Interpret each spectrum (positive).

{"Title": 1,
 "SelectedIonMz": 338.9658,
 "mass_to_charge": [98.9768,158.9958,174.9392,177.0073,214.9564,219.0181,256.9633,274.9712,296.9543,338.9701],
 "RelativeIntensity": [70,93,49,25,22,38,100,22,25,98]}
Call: Likely inorganic or metal-containing ion. Retention time: 1108 s.

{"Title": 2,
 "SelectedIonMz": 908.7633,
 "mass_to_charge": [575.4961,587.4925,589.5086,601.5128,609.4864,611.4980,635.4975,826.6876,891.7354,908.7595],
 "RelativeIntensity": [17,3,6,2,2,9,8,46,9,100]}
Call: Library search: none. No formula scored well. Retention time: 609 s.

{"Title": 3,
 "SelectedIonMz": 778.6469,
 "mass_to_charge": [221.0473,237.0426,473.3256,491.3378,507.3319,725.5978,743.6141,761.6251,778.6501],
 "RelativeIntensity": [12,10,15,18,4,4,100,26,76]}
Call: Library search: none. No formula scored well. Mass differences fit NH3 to 761.6251, H2O + NH3 to 743.6141. Retention time: 867 s.

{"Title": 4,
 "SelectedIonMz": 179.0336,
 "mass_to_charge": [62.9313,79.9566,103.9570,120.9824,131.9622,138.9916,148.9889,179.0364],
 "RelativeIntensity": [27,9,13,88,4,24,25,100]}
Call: Reads as iron adduct ion (FeC3H13N3O2+). Retention time: 707 s.

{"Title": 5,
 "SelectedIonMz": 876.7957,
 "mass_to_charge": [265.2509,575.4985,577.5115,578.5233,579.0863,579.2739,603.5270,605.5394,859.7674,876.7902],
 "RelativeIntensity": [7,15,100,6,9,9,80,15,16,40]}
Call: Composition C55H106NO6+; not identified further. A better scan would help confirm this. Retention time: 637 s.

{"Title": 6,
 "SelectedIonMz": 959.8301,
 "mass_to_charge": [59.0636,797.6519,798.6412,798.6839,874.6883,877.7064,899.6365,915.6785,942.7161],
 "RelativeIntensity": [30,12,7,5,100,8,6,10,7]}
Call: Tentative composition C59H111N2O7+. This ion alone may not settle the call. Retention time: 592 s.

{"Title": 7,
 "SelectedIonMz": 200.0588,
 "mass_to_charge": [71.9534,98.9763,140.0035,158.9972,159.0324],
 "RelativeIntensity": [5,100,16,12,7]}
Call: Reads as calcium adduct ion (CaC7H14NO3+). Retention time: 1144 s.

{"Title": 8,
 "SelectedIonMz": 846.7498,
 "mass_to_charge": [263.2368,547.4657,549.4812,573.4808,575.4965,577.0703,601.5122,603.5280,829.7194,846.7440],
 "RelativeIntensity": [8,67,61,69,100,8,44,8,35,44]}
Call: Composition C53H100NO6+; not identified further. A better scan would help confirm this. Retention time: 611 s.

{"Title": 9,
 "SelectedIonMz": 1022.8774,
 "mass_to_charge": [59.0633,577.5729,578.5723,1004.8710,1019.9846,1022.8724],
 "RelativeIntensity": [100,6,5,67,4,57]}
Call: Composition C62H118NO9+; not identified further. The selected precursor is its M+2 isotope peak. Retention time: 582 s.

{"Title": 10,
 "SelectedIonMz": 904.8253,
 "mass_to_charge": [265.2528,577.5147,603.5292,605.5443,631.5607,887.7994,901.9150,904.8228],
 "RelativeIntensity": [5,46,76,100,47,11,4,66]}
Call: Tentative composition C57H108NO6+. The selected precursor is its M+2 isotope peak. Retention time: 650 s.

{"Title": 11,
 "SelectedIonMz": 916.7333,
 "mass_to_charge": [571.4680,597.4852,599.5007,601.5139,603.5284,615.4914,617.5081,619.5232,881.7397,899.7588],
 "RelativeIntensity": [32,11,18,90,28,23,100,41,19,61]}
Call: Composition C59H98NO6+; not identified further. A better scan would help confirm this. Retention time: 584 s.

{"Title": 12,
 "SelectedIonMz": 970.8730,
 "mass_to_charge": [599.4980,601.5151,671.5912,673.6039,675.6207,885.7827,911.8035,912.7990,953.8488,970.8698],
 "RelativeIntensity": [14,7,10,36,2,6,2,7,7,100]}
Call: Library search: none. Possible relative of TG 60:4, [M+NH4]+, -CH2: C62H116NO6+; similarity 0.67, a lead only. No formula scored well. Mass differences fit NH3 to 953.8488. Retention time: 666 s.

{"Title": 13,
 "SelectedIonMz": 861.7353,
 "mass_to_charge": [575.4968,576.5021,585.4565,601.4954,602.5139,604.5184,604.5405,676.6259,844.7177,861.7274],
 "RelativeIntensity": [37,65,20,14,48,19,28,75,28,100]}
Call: Tentative composition C53H98NO7+. The selected precursor is its M+1 isotope peak. Retention time: 583 s.

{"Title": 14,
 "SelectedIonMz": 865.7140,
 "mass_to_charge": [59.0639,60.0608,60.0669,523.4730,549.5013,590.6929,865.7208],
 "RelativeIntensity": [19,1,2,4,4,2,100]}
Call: Tentative composition C54H98NaO6+. This ion alone may not settle the call. Retention time: 624 s.

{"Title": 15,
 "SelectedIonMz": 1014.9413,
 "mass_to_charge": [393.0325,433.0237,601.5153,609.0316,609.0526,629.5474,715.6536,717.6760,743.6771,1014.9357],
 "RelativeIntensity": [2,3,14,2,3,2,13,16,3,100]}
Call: Tentative composition C65H124NO6+. Retention time: 709 s.
Peak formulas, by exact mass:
1014.9357: precursor
743.6771: C48H89NO4+•
717.6760: C47H89O4+
629.5474: C41H73O4+
601.5153: C39H69O4+

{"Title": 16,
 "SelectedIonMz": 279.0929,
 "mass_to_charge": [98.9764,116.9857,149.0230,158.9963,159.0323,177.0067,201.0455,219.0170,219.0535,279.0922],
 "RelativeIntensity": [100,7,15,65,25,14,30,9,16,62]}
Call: Composition C18H16OP+; not identified further. Much of the strong signal is not assigned to this ion. Retention time: 1103 s.

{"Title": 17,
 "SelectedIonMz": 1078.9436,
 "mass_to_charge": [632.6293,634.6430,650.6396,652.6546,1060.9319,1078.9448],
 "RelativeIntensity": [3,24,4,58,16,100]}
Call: Tentative composition C66H126NO9+. The selected precursor is its M+2 isotope peak. Retention time: 615 s.

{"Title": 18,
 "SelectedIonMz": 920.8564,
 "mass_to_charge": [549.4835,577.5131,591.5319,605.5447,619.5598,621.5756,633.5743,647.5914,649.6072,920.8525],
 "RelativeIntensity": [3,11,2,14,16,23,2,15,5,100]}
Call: Tentative composition C58H112NO6+. The selected precursor is its M+2 isotope peak. Retention time: 675 s.

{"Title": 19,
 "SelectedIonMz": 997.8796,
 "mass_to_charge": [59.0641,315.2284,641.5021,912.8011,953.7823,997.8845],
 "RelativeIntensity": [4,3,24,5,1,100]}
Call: Tentative composition C63H117N2O6+. This ion alone may not settle the call. Retention time: 661 s.
Peak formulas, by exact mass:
997.8845: precursor
912.8011: C58H106NO6+ (C5H11N lost)
641.5021: C40H67NO5+•
315.2284: C16H31N2O4+

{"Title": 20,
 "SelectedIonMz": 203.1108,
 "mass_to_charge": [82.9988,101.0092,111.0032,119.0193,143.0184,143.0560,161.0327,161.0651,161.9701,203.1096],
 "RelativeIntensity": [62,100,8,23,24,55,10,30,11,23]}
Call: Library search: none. No formula scored well. Mass differences fit C3H6 to 161.0651. Retention time: 1078 s.

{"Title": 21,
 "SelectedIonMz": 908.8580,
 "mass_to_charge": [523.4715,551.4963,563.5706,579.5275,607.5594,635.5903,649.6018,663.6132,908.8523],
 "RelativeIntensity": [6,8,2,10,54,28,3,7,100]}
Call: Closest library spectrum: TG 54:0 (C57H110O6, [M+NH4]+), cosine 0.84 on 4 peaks; too weak to name it. No formula scored well. Retention time: 683 s.

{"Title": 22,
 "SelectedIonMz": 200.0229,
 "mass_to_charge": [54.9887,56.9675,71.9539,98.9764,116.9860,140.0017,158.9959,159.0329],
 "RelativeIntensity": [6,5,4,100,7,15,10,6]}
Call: Reads as calcium adduct ion (CaC6H10NO4+). Retention time: 1097 s.

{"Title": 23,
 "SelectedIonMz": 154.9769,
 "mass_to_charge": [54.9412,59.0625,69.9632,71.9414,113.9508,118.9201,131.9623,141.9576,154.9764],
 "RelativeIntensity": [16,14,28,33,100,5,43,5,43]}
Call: Likely inorganic or metal-containing ion. Retention time: 1137 s.

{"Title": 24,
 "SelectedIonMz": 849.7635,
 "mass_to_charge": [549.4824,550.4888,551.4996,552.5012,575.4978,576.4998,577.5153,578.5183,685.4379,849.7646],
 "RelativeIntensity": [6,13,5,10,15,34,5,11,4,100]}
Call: Tentative composition C53H102NO6+. The selected precursor is its M+1 isotope peak. Retention time: 790 s.

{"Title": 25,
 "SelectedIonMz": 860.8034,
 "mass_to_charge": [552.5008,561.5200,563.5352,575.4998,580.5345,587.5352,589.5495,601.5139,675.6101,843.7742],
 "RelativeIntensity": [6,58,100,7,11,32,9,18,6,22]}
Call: Tentative composition C55H106NO5+. A better scan would help confirm this. Retention time: 652 s.

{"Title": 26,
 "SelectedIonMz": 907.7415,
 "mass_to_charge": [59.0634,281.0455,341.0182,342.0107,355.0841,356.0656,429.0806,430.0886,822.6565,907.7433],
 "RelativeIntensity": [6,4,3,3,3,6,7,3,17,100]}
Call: Tentative composition C57H99N2O6+. This ion alone may not settle the call. Retention time: 584 s.

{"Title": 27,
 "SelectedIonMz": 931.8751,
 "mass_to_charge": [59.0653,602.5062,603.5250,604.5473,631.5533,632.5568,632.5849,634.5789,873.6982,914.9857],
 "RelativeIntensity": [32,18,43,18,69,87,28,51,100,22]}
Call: Tentative composition C59H115N2O5+. This ion alone may not settle the call. Retention time: 681 s.
Peak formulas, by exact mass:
634.5789: C40H76NO4+
632.5849: C40H76N2O3+•
632.5568: C40H74NO4+
631.5533: C40H73NO4+•
603.5250: C38H69NO4+•

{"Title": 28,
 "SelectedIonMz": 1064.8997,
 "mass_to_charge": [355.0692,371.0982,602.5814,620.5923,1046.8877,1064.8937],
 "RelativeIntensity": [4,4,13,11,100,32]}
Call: Tentative composition C64H122NO10+. This ion alone may not settle the call. Retention time: 592 s.

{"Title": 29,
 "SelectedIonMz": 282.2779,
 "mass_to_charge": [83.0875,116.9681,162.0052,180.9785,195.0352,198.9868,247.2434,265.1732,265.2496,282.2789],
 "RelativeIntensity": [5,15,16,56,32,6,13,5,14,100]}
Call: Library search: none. No formula scored well. Mass differences fit H2O + NH3 to 247.2434. Retention time: 758 s.

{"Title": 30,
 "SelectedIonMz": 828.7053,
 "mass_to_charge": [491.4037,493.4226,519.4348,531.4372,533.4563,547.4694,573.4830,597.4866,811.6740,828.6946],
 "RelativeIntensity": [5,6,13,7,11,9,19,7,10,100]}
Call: Composition C52H94NO6+; not identified further. Class: Glycerolipids. Retention time: 580 s.
Peak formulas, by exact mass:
597.4866: C39H65O4+
547.4694: C35H63O4+
533.4563: C34H61O4+
531.4372: C34H59O4+
493.4226: C31H57O4+

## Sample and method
Method: positive ion mode
Run type: pooled QC
Project: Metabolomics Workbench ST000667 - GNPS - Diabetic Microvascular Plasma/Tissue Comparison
